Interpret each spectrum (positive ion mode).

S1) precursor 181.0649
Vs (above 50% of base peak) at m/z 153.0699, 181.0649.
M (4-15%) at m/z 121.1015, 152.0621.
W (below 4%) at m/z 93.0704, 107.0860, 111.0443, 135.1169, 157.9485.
Best ion formula, uncertain: C13H9O+. This scan alone may not settle the call. (p = 0.85). Eluted at 440 s.
Peaks: 152.0621: C12H8+•; 153.0699: C12H9+ loss of CO
Structure candidates, most likely first: Fluorenone, O=C1c2ccccc2-c2ccccc21 as [M+H]+ 16%; 4-phenylbenzoic-acid, O=C(O)c1ccc(-c2ccccc2)cc1 as [M+H-H2O]+ 3%; not listed 81%

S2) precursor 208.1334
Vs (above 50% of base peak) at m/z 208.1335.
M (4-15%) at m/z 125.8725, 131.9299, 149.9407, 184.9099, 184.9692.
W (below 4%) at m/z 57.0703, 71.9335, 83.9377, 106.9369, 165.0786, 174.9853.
Likely inorganic or metal-containing ion. (p = 0.80). Eluted at 440 s.

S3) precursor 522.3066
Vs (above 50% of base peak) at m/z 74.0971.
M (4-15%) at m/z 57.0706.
Best ion formula, uncertain: C28H44NO8+. (p = 0.53). Eluted at 441 s.
Peaks: 57.0706: C4H9+; 74.0971: C4H12N+

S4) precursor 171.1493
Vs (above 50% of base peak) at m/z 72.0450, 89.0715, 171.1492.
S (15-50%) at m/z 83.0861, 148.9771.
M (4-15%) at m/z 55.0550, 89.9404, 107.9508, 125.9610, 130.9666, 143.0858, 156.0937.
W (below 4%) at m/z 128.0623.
[M+H]+ of C9H18N2O; best candidate, uncertain: 3-Cyclohexyl-1,1-dimethylurea, CN(C)C(=O)NC1CCCCC1. (p = 0.55). Eluted at 443 s.
Peaks: 55.0550: C4H7+ loss of C5H12N2O; 72.0450: C3H6NO+ loss of C6H13N; 83.0861: C6H11+ loss of C3H8N2O; 89.0715: C3H9N2O+ loss of C6H10; 171.1492: C9H19N2O+ (precursor)
Structure candidates for C9H18N2O [M+H]+, most likely first: 3-Cyclohexyl-1,1-dimethylurea, CN(C)C(=O)NC1CCCCC1 55%; not listed 45%

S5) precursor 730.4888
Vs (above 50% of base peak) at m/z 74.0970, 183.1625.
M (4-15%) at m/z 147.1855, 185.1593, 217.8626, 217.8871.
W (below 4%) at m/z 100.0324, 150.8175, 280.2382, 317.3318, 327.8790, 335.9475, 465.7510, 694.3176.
By mass alone: 74.0970 C4H12N+. Tentative formulas, best first: C42H68NO9+ (score 0.17, explains 40%). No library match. Eluted at 443 s.

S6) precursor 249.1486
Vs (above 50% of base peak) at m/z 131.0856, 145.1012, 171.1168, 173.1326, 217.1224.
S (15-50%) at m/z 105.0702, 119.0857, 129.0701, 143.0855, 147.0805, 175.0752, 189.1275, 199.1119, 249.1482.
Likely formula C15H20O3 ([M+H]+, ion C15H21O3+). (p = 0.73). Eluted at 447 s.
Peaks: 105.0702: C8H9+ loss of C7H12O3; 119.0857: C9H11+ loss of C6H10O3; 129.0701: C10H9+ loss of C5H12O3; 131.0856: C10H11+ loss of C5H10O3; 143.0855: C11H11+ loss of C4H10O3; 145.1012: C11H13+ loss of C4H8O3; 147.0805: C10H11O+ loss of C5H10O2; 171.1168: C13H15+ loss of C2H6O3; 173.1326: C13H17+ loss of C2H4O3; 175.0752: C11H11O2+ loss of C4H10O; 189.1275: C13H17O+ loss of C2H4O2; 199.1119: C14H15O+ loss of CH6O2; 217.1224: C14H17O2+ loss of CH4O; 249.1482: C15H21O3+ (precursor)

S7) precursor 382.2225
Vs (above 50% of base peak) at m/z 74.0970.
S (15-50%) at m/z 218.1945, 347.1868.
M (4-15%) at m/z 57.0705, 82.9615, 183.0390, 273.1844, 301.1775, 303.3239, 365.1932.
Best ion formula, uncertain: C20H32NO6+. This scan alone may not settle the call. (p = 0.72). Eluted at 447 s.
Peaks: 57.0705: C4H9+; 347.1868: C20H27O5+ loss of H2O + NH3

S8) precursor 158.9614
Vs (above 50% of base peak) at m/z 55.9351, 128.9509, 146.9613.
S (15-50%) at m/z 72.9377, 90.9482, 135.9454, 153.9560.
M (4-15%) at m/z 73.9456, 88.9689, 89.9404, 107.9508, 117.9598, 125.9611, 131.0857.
Likely inorganic or metal-containing ion. (p = 0.80). Eluted at 448 s.

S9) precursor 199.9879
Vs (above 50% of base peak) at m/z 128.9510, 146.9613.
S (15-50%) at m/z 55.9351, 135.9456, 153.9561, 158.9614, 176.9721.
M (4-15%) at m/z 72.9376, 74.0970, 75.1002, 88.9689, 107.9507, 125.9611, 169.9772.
Likely inorganic or metal-containing ion. (p = 0.80). Eluted at 449 s.

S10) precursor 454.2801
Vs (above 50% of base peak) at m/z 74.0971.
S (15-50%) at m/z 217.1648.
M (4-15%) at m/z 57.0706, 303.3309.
Best ion formula, uncertain: C24H40NO7+. Another ion of the same compound would help confirm this. (p = 0.68). Eluted at 452 s.
Peaks: 57.0706: C4H9+; 74.0971: C4H12N+

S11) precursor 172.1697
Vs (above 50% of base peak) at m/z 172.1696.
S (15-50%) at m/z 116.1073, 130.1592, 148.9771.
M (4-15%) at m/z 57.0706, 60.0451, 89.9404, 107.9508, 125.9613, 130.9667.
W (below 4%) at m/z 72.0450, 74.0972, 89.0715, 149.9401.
[M+H]+ of C10H21NO; best candidate, uncertain: N,N-Dibutylacetamide, CCCCN(CCCC)C(C)=O. Likely class: Carboxylic acids and derivatives. (p = 0.67). Eluted at 452 s.
Peaks: 57.0706: C4H9+ loss of C6H13NO; 60.0451: C2H6NO+ loss of C8H16; 72.0450: C3H6NO+ loss of C7H16; 74.0972: C4H12N+ loss of C6H10O; 116.1073: C6H14NO+ loss of C4H8; 130.1592: C8H20N+ loss of C2H2O; 172.1696: C10H22NO+ (precursor)
Structure candidates for C10H21NO [M+H]+, most likely first: N,N-Dibutylacetamide, CCCCN(CCCC)C(C)=O 67%; not listed 33%

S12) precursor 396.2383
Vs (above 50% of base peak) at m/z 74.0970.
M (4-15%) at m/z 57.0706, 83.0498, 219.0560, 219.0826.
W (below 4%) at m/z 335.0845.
Best ion formula, uncertain: C21H34NO6+. This scan alone may not settle the call. (p = 0.73). Eluted at 454 s.
Peaks: 57.0706: C4H9+; 74.0970: C4H12N+; 83.0498: C5H7O+

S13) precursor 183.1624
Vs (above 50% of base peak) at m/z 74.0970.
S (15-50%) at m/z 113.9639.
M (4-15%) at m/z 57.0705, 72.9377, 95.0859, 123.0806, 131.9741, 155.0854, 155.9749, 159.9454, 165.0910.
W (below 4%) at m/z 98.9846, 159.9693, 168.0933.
By mass alone: 74.0970 C4H12N+. Formula: undetermined. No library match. Eluted at 455 s.

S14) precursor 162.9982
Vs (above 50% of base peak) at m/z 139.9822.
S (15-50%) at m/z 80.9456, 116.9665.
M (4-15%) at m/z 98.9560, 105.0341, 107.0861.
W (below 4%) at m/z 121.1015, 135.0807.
Likely inorganic or metal-containing ion. (p = 0.80). Eluted at 456 s.

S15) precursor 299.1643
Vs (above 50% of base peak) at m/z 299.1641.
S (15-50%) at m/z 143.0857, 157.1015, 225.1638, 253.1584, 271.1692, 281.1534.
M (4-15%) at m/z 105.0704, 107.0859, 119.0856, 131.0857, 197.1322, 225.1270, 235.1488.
Ion formula C19H23O3+; adduct and structure open. (p = 1.00). Eluted at 458 s.
Peaks: 105.0704: C8H9+ loss of C11H14O3; 107.0859: C8H11+ loss of C11H12O3; 119.0856: C9H11+ loss of C10H12O3; 131.0857: C10H11+ loss of C9H12O3; 143.0857: C11H11+ loss of C8H12O3; 157.1015: C12H13+ loss of C7H10O3; 225.1638: C17H21+ loss of C2H2O3; 235.1488: C18H19+ loss of CH2O2 + H2O; 299.1641: C19H23O3+ (precursor)

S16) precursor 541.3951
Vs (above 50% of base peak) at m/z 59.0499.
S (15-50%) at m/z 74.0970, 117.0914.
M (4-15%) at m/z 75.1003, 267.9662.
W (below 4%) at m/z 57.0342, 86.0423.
Likely PPG (9), CC(O)COC(C)COC(C)COC(C)COC(C)COC(C)COC(C)COC(C)COC(C)CO (C27H56O10, [M+H]+). (p = 0.72). Eluted at 458 s.
Peaks: 59.0499: C3H7O+; 117.0914: C6H13O2+
Structure candidates for C27H56O10 [M+H]+, most likely first: PPG (9), CC(O)COC(C)COC(C)COC(C)COC(C)COC(C)COC(C)COC(C)COC(C)CO 72%; not listed 28%

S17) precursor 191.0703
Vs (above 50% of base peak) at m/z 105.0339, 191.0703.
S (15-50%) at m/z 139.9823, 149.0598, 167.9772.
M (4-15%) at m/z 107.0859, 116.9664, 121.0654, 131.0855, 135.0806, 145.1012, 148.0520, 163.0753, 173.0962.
Best ion formula, uncertain: C11H11O3+. This scan alone may not settle the call. (p = 0.70). Eluted at 463 s.
Peaks: 105.0339: C7H5O+ loss of C4H6O2; 107.0859: C8H11+ loss of C3O3; 121.0654: C8H9O+ loss of C3H2O2; 135.0806: C9H11O+ loss of C2O2; 149.0598: C9H9O2+ loss of C2H2O; 163.0753: C10H11O2+ loss of CO; 191.0703: C11H11O3+ (precursor)

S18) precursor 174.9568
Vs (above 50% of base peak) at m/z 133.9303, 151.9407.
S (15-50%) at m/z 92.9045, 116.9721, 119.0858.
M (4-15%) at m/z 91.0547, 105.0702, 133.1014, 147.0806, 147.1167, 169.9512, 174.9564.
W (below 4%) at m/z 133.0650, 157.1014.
Likely inorganic or metal-containing ion. (p = 0.80). Eluted at 466 s.

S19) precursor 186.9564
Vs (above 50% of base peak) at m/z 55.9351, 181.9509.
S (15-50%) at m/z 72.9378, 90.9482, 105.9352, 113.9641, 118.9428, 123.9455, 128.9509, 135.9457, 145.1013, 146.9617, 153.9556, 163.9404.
Likely inorganic or metal-containing ion. (p = 0.80). Eluted at 467 s.

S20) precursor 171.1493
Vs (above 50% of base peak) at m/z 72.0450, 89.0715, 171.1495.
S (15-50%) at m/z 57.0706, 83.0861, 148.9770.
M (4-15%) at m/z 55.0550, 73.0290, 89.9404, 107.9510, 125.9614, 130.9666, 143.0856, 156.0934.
Likely formula C9H18N2O ([M+H]+, ion C9H19N2O+). (p = 0.87). Eluted at 471 s.
Peaks: 55.0550: C4H7+ loss of C5H12N2O; 57.0706: C4H9+ loss of C5H10N2O; 72.0450: C3H6NO+ loss of C6H13N; 83.0861: C6H11+ loss of C3H8N2O; 89.0715: C3H9N2O+ loss of C6H10; 171.1495: C9H19N2O+ (precursor)
Structure candidates for C9H18N2O [M+H]+, most likely first: 3-Cyclohexyl-1,1-dimethylurea, CN(C)C(=O)NC1CCCCC1 49%; not listed 51%

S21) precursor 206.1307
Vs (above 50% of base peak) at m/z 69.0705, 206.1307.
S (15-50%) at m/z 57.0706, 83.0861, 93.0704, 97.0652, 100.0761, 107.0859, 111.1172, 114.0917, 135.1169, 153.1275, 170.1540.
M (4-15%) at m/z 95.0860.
Neutral losses: HCl to 170.1540. By mass alone: 153.1275 C10H17O+, 135.1169 C10H15+, 114.0917 C6H12NO+, 111.1172 C8H15+, 107.0859 C8H11+, 100.0761 C5H10NO+, 97.0652 C6H9O+, 95.0860 C7H11+, 93.0704 C7H9+, 83.0861 C6H11+, 69.0705 C5H9+, 57.0706 C4H9+. Formula: undetermined. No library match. Eluted at 471 s.

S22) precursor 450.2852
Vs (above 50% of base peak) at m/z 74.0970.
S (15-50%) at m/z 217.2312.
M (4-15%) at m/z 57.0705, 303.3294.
Best ion formula, uncertain: C25H40NO6+. This scan alone may not settle the call. (p = 0.69). Eluted at 478 s.
Peaks: 57.0705: C4H9+; 74.0970: C4H12N+

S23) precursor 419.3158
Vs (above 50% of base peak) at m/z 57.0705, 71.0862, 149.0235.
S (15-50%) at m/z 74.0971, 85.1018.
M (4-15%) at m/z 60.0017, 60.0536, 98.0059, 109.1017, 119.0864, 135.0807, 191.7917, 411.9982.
Likely formula C26H42O4 ([M+H]+, ion C26H43O4+). (p = 0.95). Eluted at 482 s.
Peaks: 57.0705: C4H9+; 71.0862: C5H11+; 85.1018: C6H13+; 109.1017: C8H13+; 119.0864: C9H11+; 135.0807: C9H11O+; 149.0235: C8H5O3+
Structure candidates for C26H42O4 [M+H]+, most likely first: Diisononyl phthalate, CC(C)CCCCCCOC(=O)c1ccccc1C(=O)OCCCCCCC(C)C 30%; Bis(3,5,5-trimethylhexyl) phthalate, CC(CCOC(=O)c1ccccc1C(=O)OCCC(C)CC(C)(C)C)CC(C)(C)C 5%; bis(2,4-dimethylheptyl) benzene-1,2-dicarboxylate, CCCC(C)CC(C)COC(=O)c1ccccc1C(=O)OCC(C)CC(C)CCC 3%; not listed 62%

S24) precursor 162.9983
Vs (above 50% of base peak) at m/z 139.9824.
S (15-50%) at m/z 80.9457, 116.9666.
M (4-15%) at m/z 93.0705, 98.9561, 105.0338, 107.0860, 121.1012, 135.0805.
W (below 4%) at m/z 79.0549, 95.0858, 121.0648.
Likely inorganic or metal-containing ion. This scan alone may not settle the call. (p = 0.78). Eluted at 482 s.

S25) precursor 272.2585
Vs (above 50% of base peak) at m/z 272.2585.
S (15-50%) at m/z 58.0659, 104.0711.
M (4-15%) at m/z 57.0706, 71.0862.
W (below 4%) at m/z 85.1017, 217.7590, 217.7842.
[M+H]+ of C16H33NO2; probably 2-(Dodecyldimethylammonio)acetate, CCCCCCCCCCCC[N+](C)(C)CC(=O)[O-] or a near isomer. (p = 0.82). Eluted at 485 s.
Peaks: 57.0706: C4H9+; 58.0659: C3H8N+; 71.0862: C5H11+; 85.1017: C6H13+ loss of C10H21NO2; 104.0711: C4H10NO2+ loss of C12H24; 272.2585: C16H34NO2+ (precursor)
Structure candidates for C16H33NO2 [M+H]+, most likely first: 2-(Dodecyldimethylammonio)acetate, CCCCCCCCCCCC[N+](C)(C)CC(=O)[O-] 82%; not listed 18%

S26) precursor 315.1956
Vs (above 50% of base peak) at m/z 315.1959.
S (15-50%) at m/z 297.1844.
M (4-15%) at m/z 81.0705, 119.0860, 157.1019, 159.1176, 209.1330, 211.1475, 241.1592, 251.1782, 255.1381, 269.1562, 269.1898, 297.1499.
Ion formula C20H27O3+; adduct and structure open. (p = 1.00). Eluted at 485 s.
Peaks: 81.0705: C6H9+; 119.0860: C9H11+ loss of C11H16O3; 157.1019: C12H13+ loss of C8H14O3; 159.1176: C12H15+ loss of C8H12O3; 209.1330: C16H17+ loss of C4H10O3; 241.1592: C17H21O+ loss of C3H6O2; 255.1381: C17H19O2+ loss of C3H8O; 315.1959: C20H27O3+ (precursor)

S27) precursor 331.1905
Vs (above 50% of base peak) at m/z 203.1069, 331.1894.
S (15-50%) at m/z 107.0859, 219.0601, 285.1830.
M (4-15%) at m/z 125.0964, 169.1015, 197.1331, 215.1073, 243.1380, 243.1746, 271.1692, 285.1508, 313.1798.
Neutral losses: H2O to 313.1798, C2H4O2 to 271.1692. By mass alone: 169.1015 C13H13+, 125.0964 C8H13O+, 107.0859 C8H11+. Formula: undetermined. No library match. Eluted at 487 s.

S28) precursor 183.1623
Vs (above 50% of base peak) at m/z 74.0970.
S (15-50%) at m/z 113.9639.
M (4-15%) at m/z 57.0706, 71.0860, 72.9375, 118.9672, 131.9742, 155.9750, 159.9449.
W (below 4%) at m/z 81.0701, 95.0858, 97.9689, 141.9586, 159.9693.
By mass alone: 74.0970 C4H12N+. Formula: undetermined. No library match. Eluted at 492 s.

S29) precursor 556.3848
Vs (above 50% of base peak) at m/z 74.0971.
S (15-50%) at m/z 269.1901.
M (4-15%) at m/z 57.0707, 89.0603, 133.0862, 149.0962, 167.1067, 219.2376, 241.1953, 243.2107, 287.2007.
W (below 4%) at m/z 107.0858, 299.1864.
Tentative formulas, best first: C30H54NO8+ (score 0.72, explains 63%). If C30H54NO8+: main product ions: 287.2007 C19H27O2+, 269.1901 C19H25O+, 243.2107 C18H27+, 241.1953 C18H25+, 167.1067 C10H15O2+, 149.0962 C10H13O+, 74.0971 C4H12N+, 57.0707 C4H9+. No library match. Eluted at 493 s.

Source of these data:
Source given for the study: environmental samples
Mass spectrometer: Q Exactive HF
Preparation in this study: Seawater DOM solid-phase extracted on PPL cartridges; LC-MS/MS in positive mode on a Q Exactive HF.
Method: LC-MS/MS positive mode, Q Exactive HF
Material: seawater dissolved organic matter
Setting: incubation experiment E2
Extract: PPL solid-phase extraction
Project: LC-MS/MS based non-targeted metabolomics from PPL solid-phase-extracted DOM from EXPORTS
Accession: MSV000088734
